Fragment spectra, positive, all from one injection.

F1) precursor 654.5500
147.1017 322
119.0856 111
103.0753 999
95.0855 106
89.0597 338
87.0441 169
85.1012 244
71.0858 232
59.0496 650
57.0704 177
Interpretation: Tentatively CCCCCCCCCCCCCCCCCCOCCOCCOCCOCCOCCOCCOCCOCCOC or a related isomer (C35H72O9, [M+NH4]+). Retention 6.4 min.
Assigned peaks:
- 57.0704 C4H9+
- 59.0496 C3H7O+
- 71.0858 C5H11+
- 85.1012 C6H13+
- 87.0441 C4H7O2+
- 95.0855 C7H11+
- 103.0753 C5H11O2+
- 119.0856 C9H11+
- 147.1017 C7H15O3+
Possible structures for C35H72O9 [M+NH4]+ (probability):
- CCCCCCCCCCCCCCCCCCOCCOCCOCCOCCOCCOCCOCCOCCOC, p=38%
- something else, p=62%

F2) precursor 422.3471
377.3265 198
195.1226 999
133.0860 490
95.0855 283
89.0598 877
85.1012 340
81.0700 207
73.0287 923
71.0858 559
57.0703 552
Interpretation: Ion C22H48NO6+, likely [M+NH4]+ of C22H44O6; structure open. Class: Carboxylic acids and derivatives. A better scan would help confirm this. Retention 6.6 min.
Assigned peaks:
- 57.0703 C4H9+
- 71.0858 C5H11+
- 73.0287 C3H5O2+
- 81.0700 C6H9+
- 85.1012 C6H13+
- 95.0855 C7H11+
- 195.1226 C8H19O5+
- 377.3265 C21H45O5+ (CH3NO lost)
Possible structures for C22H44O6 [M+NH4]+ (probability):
- CCCCCCCCCCCCCOCCOCCOCCOCCOC=O (in silico), p=16%
- something else, p=84%

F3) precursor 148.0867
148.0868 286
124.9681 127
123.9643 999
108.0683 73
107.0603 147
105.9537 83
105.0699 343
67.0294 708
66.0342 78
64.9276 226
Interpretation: Best ion formula, uncertain: C8H10N3+. Retention 6.5 min.

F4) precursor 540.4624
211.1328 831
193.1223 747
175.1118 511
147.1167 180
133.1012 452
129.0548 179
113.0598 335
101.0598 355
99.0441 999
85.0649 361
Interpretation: Best ion formula, uncertain: C32H62NO5+. Retention 6.6 min.
Assigned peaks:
- 85.0649 C5H9O+
- 99.0441 C5H7O2+
- 101.0598 C5H9O2+
- 113.0598 C6H9O2+
- 129.0548 C6H9O3+
- 147.1167 C11H15+
- 175.1118 C12H15O+
- 193.1223 C12H17O2+
- 211.1328 C12H19O3+

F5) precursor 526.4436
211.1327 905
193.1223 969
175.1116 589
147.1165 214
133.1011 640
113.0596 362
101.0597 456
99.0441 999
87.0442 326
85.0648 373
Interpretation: Candidate ion formulas, none certain: C31H60NO5+ 0.47. Fragments with one fitting formula: 147.1165 C11H15+, 87.0442 C4H7O2+. Retention 6.4 min.

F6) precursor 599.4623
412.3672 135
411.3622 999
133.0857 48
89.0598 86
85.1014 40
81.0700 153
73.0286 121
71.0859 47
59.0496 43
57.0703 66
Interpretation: Ion C38H63O5+, likely [M+H]+ of C38H62O5; structure open. Class: Steroids and steroid derivatives. Retention 6.7 min.
Assigned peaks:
- 57.0703 C4H9+
- 59.0496 C3H7O+
- 71.0859 C5H11+
- 73.0286 C3H5O2+
- 81.0700 C6H9+
- 85.1014 C6H13+
- 411.3622 C29H47O+
Possible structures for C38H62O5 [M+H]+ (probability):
- CCC(CCC(C)C1CCC2C3C(=O)C=C4CC(OC(=O)CCCCCCCC(=O)O)CCC4(C)C3CCC12C)C(C)C (in silico), p=13%
- CCCCCCCCCCCCC=CC12C(=O)OC3(C)OC4(C)OC(=O)C(=CC1CCCCCCCCCCCC)C4C32, p=6%
- something else, p=81%

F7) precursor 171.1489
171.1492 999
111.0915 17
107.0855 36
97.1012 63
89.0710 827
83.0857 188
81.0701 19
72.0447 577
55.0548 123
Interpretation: Ion C9H19N2O+, likely [M+H]+ of C9H18N2O; structure open. Retention 6.6 min.
Assigned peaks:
- 55.0548 C4H7+
- 72.0447 C3H6NO+ (C6H13N lost)
- 83.0857 C6H11+ (C3H8N2O lost)
- 89.0710 C3H9N2O+ (C6H10 lost)
- 97.1012 C7H13+ (C2H6N2O lost)
- 107.0855 C8H11+ (CH8N2O lost)
- 171.1492 C9H19N2O+ (precursor)
Possible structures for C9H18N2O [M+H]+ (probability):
- 3-Cyclohexyl-1,1-dimethylurea, CN(C)C(=O)NC1CCCCC1, p=28%
- something else, p=72%

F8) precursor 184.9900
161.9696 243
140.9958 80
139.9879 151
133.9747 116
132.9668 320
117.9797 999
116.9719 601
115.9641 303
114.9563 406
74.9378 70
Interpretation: Reads as inorganic or metal-containing ion. Retention 6.8 min.

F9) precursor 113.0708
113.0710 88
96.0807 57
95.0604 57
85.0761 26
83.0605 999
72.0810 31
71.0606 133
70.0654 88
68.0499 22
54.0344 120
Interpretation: Ion C5H9N2O+, likely [M+H]+ of C5H8N2O; structure open. Retention 6.4 min.
Assigned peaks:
- 54.0344 C3H4N+ (C2H5NO lost)
- 70.0654 C4H8N+ (HNCO lost)
- 71.0606 C3H7N2+ (C2H2O lost)
- 83.0605 C4H7N2+ (CH2O lost)
- 95.0604 C5H7N2+ (H2O lost)
- 113.0710 C5H9N2O+ (precursor)

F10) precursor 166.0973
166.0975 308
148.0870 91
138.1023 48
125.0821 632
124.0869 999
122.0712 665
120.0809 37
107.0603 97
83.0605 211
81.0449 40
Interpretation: Ion C8H12N3O+, likely [M+H]+ of C8H11N3O; structure open. Retention 6.6 min.
Assigned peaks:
- 83.0605 C4H7N2+ (C4H5NO lost)
- 107.0603 C6H7N2+ (C2H5NO lost)
- 122.0712 C6H8N3+ (C2H4O lost)
- 124.0869 C6H10N3+ (C2H2O lost)
- 138.1023 C7H12N3+ (CO lost)
- 148.0870 C8H10N3+ (H2O lost)
- 166.0975 C8H12N3O+ (precursor)
Possible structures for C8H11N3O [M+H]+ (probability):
- N-[(2-methylpyrimidin-4-yl)methyl]acetamide, CC(=O)NCc1ccnc(C)n1, p=5%
- CC(=O)Cc1cnc(C)nc1N (in silico), p=5%
- Cc1ncc(CCC=O)c(N)n1 (in silico), p=3%
- something else, p=87%

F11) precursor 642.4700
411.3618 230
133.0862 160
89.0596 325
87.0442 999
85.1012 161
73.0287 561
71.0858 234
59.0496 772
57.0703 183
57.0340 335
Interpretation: Fragments with one fitting formula: 89.0596 C4H9O2+, 87.0442 C4H7O2+, 85.1012 C6H13+, 73.0287 C3H5O2+, 71.0858 C5H11+, 59.0496 C3H7O+, 57.0703 C4H9+, 57.0340 C3H5O+. Often a marker: 89.0596 (polyethylene glycol unit); isomers are possible. Retention 6.7 min.

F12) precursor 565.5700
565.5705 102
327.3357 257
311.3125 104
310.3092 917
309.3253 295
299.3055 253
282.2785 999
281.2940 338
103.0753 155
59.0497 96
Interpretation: Likely N-[2-(hexadecanoylamino)ethyl]octadecanamide, CCCCCCCCCCCCCCCCCC(=O)NCCNC(=O)CCCCCCCCCCCCCCC or a close isomer (C36H72N2O2, [M+H]+). Retention 6.5 min.
Assigned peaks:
- 59.0497 C3H7O+
- 103.0753 C5H11O2+
- 281.2940 C18H37N2+
- 282.2785 C18H36NO+
- 299.3055 C18H39N2O+
- 309.3253 C20H41N2+
- 310.3092 C20H40NO+
- 327.3357 C20H43N2O+
- 565.5705 C36H73N2O2+ (precursor)
Possible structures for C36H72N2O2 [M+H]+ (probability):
- N-[2-(hexadecanoylamino)ethyl]octadecanamide, CCCCCCCCCCCCCCCCCC(=O)NCCNC(=O)CCCCCCCCCCCCCCC, p=72%
- something else, p=28%

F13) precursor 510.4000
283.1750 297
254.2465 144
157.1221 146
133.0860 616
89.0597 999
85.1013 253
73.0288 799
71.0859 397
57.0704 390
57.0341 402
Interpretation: Ion C26H56NO8+, likely [M+NH4]+ of C26H52O8; structure open. A better scan would help confirm this. Retention 6.8 min.
Assigned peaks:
- 57.0341 C3H5O+
- 57.0704 C4H9+
- 71.0859 C5H11+
- 73.0288 C3H5O2+
- 85.1013 C6H13+
- 89.0597 C4H9O2+
- 157.1221 C9H17O2+
- 254.2465 C16H32NO+
- 283.1750 C12H27O7+
Possible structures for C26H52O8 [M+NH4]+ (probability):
- CCCCCCCCCCCCCC(=O)OCCOCCOCCOCCOCCOCCO, p=25%
- something else, p=75%

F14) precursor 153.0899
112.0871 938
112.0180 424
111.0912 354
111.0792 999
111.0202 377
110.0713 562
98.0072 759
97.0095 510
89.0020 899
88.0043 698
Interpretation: Mass differences fit C2H2O to 111.0792. Fragments with one fitting formula: 111.0912 C6H11N2+. Retention 6.6 min.

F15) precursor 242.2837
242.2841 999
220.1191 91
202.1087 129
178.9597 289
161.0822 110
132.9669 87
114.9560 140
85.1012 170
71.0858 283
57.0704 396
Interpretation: Ion formula C16H36N+; adduct and structure open. May be an in-source fragment. Retention 6.5 min.

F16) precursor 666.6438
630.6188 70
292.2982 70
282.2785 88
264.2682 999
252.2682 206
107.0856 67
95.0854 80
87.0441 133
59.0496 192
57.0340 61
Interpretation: A weak lead: Cer 42:1;O3, C42H83NO4, [M+H]+. A better scan would help confirm this. Retention 6.7 min.
Assigned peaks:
- 57.0340 C3H5O+
- 59.0496 C3H7O+
- 87.0441 C4H7O2+
- 95.0854 C7H11+
- 107.0856 C8H11+
- 252.2682 C17H34N+
- 264.2682 C18H34N+
- 282.2785 C18H36NO+
- 292.2982 C20H38N+
- 630.6188 C42H80NO2+ (2 H2O lost)

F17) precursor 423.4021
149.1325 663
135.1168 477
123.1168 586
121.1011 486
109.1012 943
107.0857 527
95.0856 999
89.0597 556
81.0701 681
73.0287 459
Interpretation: Fragments with one fitting formula: 149.1325 C11H17+, 135.1168 C10H15+, 123.1168 C9H15+, 109.1012 C8H13+, 107.0857 C8H11+, 95.0856 C7H11+, 89.0597 C4H9O2+, 81.0701 C6H9+, 73.0287 C3H5O2+. Often a marker: 89.0597 (polyethylene glycol unit); isomers are possible. Retention 6.5 min.

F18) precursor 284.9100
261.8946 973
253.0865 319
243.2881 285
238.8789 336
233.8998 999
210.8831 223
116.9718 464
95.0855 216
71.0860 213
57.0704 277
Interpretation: Reads as inorganic or metal-containing ion. Retention 6.8 min.

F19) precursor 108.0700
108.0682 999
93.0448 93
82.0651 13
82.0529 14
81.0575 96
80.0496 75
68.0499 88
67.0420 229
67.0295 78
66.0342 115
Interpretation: Fragments with one fitting formula: 93.0448 C5H5N2+, 80.0496 C5H6N+, 68.0499 C4H6N+, 67.0295 C3H3N2+, 66.0342 C4H4N+. Retention 6.6 min.

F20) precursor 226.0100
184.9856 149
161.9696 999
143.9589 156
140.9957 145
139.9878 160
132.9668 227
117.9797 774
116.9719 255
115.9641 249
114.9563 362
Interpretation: Reads as inorganic or metal-containing ion. Retention 6.5 min.

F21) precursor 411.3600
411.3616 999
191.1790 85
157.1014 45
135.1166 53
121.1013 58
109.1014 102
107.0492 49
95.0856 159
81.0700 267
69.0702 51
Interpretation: Ion C29H47O+, likely [M+H]+ of C29H46O; structure open. Class: Steroids and steroid derivatives. Retention 6.7 min.
Assigned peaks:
- 69.0702 C5H9+
- 81.0700 C6H9+
- 95.0856 C7H11+
- 107.0492 C7H7O+
- 109.1014 C8H13+
- 135.1166 C10H15+
- 157.1014 C12H13+
- 191.1790 C14H23+
- 411.3616 C29H47O+ (precursor)
Possible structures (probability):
- Stigmasta-3,5-dien-7-one, CCC(CCC(C)C1CCC2C3C(=O)C=C4C=CCCC4(C)C3CCC12C)C(C)C as [M+H]+, p=32%
- CCC(CCC(C)C1CCC2C3C(=O)C=C4CC(O)CCC4(C)C3CCC12C)C(C)C as [M+H-H2O]+, p=6%
- Stigmasta-4,6-dien-3-one, CCC(CCC(C)C1CCC2C3C=CC4=CC(=O)CCC4(C)C3CCC12C)C(C)C as [M+H]+, p=4%
- something else, p=58%

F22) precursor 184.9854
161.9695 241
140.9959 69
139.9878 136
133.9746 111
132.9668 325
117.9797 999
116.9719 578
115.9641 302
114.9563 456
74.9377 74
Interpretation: Reads as inorganic or metal-containing ion. Retention 6.4 min.

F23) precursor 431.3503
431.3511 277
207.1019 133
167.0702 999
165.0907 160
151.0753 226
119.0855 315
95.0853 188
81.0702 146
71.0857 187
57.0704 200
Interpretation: Ion C28H47O3+, likely [M+H]+ of C28H46O3; structure open. Retention 6.6 min.
Assigned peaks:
- 57.0704 C4H9+
- 71.0857 C5H11+
- 81.0702 C6H9+
- 95.0853 C7H11+
- 119.0855 C9H11+
- 151.0753 C9H11O2+
- 165.0907 C10H13O2+
- 167.0702 C9H11O3+
- 207.1019 C12H15O3+
- 431.3511 C28H47O3+ (precursor)
Possible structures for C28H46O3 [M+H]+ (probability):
- CC(=CCC1=C(O)C(C)=C(C)C(=O)C1=O)CCCC(C)CCCC(C)CCCC(C)C, p=25%
- CC1=C(C)C2=C(CCC(C)(CCCC(C)CCCC(C)CCCC(C)C)O2)C(=O)C1=O, p=19%
- 2-hexadecyl-2,7,8-trimethyl-3,4-dihydrochromene-5,6-dione, CCCCCCCCCCCCCCCCC1(C)CCC2=C(O1)C(C)=C(C)C(=O)C2=O, p=3%
- something else, p=53%

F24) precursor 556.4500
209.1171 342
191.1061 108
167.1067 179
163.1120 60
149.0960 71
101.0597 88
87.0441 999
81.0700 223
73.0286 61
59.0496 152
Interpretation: Candidate ion formulas, none certain: C32H63NO4P+ 0.08. Fragments with one fitting formula: 87.0441 C4H7O2+, 81.0700 C6H9+, 73.0286 C3H5O2+, 59.0496 C3H7O+. Retention 6.3 min.

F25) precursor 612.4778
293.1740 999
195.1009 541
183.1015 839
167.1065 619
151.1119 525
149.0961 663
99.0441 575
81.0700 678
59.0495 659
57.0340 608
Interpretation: Best ion formula, uncertain: C35H66NO7+. Retention 6.3 min.
Assigned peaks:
- 57.0340 C3H5O+
- 59.0495 C3H7O+
- 81.0700 C6H9+
- 99.0441 C5H7O2+
- 149.0961 C10H13O+
- 151.1119 C10H15O+
- 167.1065 C10H15O2+
- 183.1015 C10H15O3+
- 195.1009 C11H15O3+
- 293.1740 C17H25O4+

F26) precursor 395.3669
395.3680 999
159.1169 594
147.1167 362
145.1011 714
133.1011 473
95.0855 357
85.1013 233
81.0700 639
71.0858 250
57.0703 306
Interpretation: Ion C29H47+, likely [M+H-2H2O]+ of C29H50O2; structure open. Class: Steroids and steroid derivatives. Retention 6.3 min.
Assigned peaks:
- 57.0703 C4H9+
- 71.0858 C5H11+
- 81.0700 C6H9+
- 85.1013 C6H13+
- 95.0855 C7H11+
- 145.1011 C11H13+
- 147.1167 C11H15+
- 159.1169 C12H15+
- 395.3680 C29H47+ (precursor)

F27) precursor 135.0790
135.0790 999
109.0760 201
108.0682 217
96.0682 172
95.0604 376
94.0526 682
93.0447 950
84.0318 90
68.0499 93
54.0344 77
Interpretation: Mass differences fit HCN to 108.0682. Fragments with one fitting formula: 95.0604 C5H7N2+, 93.0447 C5H5N2+, 68.0499 C4H6N+. Retention 6.3 min.

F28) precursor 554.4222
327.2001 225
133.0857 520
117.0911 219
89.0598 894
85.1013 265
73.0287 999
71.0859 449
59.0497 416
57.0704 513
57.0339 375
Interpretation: Best ion formula, uncertain: C28H60NO9+. A better scan would help confirm this. Retention 6.8 min.
Assigned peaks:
- 57.0339 C3H5O+
- 57.0704 C4H9+
- 59.0497 C3H7O+
- 71.0859 C5H11+
- 73.0287 C3H5O2+
- 85.1013 C6H13+
- 89.0598 C4H9O2+
- 117.0911 C6H13O2+
- 327.2001 C14H31O8+
Possible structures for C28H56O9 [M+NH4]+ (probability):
- CCCCCCCCCCCCCC(=O)OCCOCCOCCOCCOCCOCCOCCO, p=14%
- something else, p=86%

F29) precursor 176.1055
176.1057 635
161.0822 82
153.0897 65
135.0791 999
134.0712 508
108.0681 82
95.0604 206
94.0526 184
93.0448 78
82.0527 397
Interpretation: Best ion formula, uncertain: C9H15NNaO+. Another ion of the same compound would help confirm this. Retention 6.7 min.
Assigned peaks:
- 135.0791 C7H12NaO+ (C2H3N lost)
- 176.1057 C9H15NNaO+ (precursor)

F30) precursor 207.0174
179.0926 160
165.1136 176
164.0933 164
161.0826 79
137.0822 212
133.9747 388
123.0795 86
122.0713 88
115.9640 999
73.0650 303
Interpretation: Reads as inorganic or metal-containing ion. A better scan would help confirm this. Retention 6.8 min.

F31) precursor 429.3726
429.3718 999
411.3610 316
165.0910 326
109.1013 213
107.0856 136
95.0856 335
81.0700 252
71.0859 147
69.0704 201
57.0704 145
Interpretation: Tentatively CCC(CCC(C)C1CCC2C3C(=O)C=C4CC(O)CCC4(C)C3CCC12C)C(C)C or a related isomer (C29H48O2, [M+H]+). Class: Steroids and steroid derivatives. Retention 6.3 min.
Assigned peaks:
- 57.0704 C4H9+
- 69.0704 C5H9+
- 71.0859 C5H11+
- 81.0700 C6H9+
- 95.0856 C7H11+
- 107.0856 C8H11+
- 109.1013 C8H13+
- 165.0910 C10H13O2+
- 411.3610 C29H47O+ (H2O lost)
- 429.3718 C29H49O2+ (precursor)
Possible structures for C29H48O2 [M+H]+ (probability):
- CCC(CCC(C)C1CCC2C3C(=O)C=C4CC(O)CCC4(C)C3CCC12C)C(C)C, p=36%
- Stigmastane-3,6-dione, CCC(CCC(C)C1CCC2C3CC(=O)C4CC(=O)CCC4(C)C3CCC12C)C(C)C, p=5%
- CCC(CCC(C)C1CCC2C3C(C=O)=C4CC(O)CCC4(C)C3CCC12C)C(C)C, p=5%
- CCC(CCC(C)C1CCC2C3C(=O)C(=O)C4CCCCC4(C)C3CCC12C)C(C)C, p=4%
- CC(C)C(CCO)CCC(C)C1CCC2C3C(=O)C=C4CCCCC4(C)C3CCC12C, p=3%
- something else, p=47%

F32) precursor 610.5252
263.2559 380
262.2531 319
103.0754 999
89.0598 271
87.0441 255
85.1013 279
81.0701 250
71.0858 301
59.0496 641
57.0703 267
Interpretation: Best ion formula, uncertain: C33H72NO8+. A better scan would help confirm this. Retention 6.5 min.
Assigned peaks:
- 57.0703 C4H9+
- 59.0496 C3H7O+
- 71.0858 C5H11+
- 81.0701 C6H9+
- 85.1013 C6H13+
- 87.0441 C4H7O2+
- 103.0754 C5H11O2+
- 262.2531 C18H32N+

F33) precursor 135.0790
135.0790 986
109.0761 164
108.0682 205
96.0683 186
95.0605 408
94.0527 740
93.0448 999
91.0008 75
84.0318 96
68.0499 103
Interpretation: Mass differences fit HCN to 108.0682. Fragments with one fitting formula: 95.0605 C5H7N2+, 93.0448 C5H5N2+, 68.0499 C4H6N+. Retention 6.7 min.

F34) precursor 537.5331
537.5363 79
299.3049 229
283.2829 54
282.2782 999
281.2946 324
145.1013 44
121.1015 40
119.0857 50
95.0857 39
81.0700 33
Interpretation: Likely N-[2-(hexadecanoylamino)ethyl]hexadecanamide, CCCCCCCCCCCCCCCC(=O)NCCNC(=O)CCCCCCCCCCCCCCC or a close isomer (C34H68N2O2, [M+H]+). Class: Fatty Acyls. Retention 6.5 min.
Assigned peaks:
- 119.0857 C9H11+
- 145.1013 C11H13+
- 281.2946 C18H37N2+
- 282.2782 C18H36NO+
- 299.3049 C18H39N2O+
- 537.5363 C34H69N2O2+ (precursor)
Possible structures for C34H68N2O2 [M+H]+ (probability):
- N-[2-(hexadecanoylamino)ethyl]hexadecanamide, CCCCCCCCCCCCCCCC(=O)NCCNC(=O)CCCCCCCCCCCCCCC, p=73%
- something else, p=27%

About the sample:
Organism: Homo sapiens
Mass spectrometer: Q Exactive
This injection: clinical group: healthy; method: C18 positive ESI, Q Exactive; material: anal region; extract: ethanol-water (9:1)
Title: Amerindians UrbanizationGradient
